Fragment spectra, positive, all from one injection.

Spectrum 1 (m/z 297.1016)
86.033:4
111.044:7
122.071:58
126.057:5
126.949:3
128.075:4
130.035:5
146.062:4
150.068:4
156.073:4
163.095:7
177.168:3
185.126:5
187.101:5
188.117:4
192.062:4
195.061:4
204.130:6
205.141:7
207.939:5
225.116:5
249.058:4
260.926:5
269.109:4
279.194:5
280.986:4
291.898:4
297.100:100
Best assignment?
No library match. Ranked ion formulas (unconfirmed): C12H17N4O3S+ 0.08. Retention time: 0.6 min.

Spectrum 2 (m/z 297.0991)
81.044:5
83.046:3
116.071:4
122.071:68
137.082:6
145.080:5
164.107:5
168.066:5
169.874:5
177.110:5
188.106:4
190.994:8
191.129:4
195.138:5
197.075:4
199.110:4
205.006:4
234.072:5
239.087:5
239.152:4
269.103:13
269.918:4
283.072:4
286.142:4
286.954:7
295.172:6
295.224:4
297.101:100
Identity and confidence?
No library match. No confident formula. Mass differences fit CO to 269.103. Fragments with one fitting formula: 168.066 C8H10NO3+, 164.107 C10H14NO+, 116.071 C5H10NO2+, 81.044 C4H5N2+. Retention time: 0.6 min.

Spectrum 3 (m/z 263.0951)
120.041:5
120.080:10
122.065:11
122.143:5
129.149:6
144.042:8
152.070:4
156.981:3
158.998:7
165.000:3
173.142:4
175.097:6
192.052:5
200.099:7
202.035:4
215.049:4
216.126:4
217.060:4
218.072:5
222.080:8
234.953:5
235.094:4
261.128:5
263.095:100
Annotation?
Tentative composition C12H15N4OS+. A better scan would help confirm this. Retention time: 0.7 min.

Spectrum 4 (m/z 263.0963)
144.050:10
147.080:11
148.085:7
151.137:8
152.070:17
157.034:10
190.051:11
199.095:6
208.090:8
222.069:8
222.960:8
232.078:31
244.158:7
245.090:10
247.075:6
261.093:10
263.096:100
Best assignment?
C12H14N4OS, seen as [M+H]+; assigned to Thiochrome, CC1=C(CCO)SC2=Nc3nc(C)ncc3CN21. Retention time: 0.7 min.

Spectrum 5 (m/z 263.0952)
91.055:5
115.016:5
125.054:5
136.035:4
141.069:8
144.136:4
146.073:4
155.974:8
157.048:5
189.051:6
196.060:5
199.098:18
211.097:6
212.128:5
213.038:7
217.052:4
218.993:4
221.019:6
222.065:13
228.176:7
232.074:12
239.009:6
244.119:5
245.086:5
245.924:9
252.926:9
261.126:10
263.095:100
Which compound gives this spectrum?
Tentative composition C12H15N4OS+. Retention time: 0.7 min.

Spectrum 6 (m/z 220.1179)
90.055:50 [C3H8NO2+]
98.021:3
115.007:3
116.034:5 [C4H6NO3+ (piece *C(=O)NCCC(=O)O)]
119.051:3
121.083:3
124.074:7
132.103:4
136.040:4
142.087:3
148.027:2
157.020:5
158.107:4
160.092:4
164.907:3
166.089:3
170.036:3
184.094:8
185.094:3
188.978:3
199.817:3
201.914:3
202.109:20
203.073:3
203.092:4 [C9H15O5+]
205.198:3
214.927:3
220.118:100 [C9H18NO5+ precursor]
Identity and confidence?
[M+H]+ of C9H17NO5, probably pantothenic acid, CC(C)(CO)C(O)C(=O)NCCC(=O)O. A better scan would help confirm this. Retention time: 0.8 min.
Candidates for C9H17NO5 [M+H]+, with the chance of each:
- pantothenic acid, CC(C)(CO)C(O)C(=O)NCCC(=O)O 0.86
- none of these 0.14

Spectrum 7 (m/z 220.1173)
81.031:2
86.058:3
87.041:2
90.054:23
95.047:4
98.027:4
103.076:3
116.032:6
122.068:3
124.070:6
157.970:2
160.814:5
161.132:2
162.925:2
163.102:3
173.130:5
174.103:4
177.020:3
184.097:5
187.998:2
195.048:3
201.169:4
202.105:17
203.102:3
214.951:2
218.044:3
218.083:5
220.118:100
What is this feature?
Tentatively pantothenic acid, CC(C)(CO)C(O)C(=O)NCCC(=O)O (C9H17NO5, [M+H]+). Retention time: 0.8 min.

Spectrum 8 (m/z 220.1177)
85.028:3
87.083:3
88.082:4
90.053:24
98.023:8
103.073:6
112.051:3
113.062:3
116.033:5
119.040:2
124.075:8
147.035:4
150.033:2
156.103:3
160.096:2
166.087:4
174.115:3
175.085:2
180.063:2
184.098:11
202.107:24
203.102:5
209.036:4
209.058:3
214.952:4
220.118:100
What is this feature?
The ion is C9H18NO5+. A better scan would help confirm this. Retention time: 0.8 min.

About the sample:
Organism: Homo sapiens
Instrument: maXis impact HD
Material: stool (fecal swab)
Method: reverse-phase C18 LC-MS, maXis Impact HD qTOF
Extract: 90% ethanol-water
Dataset: American Gut Phase 1 - Metabolomics
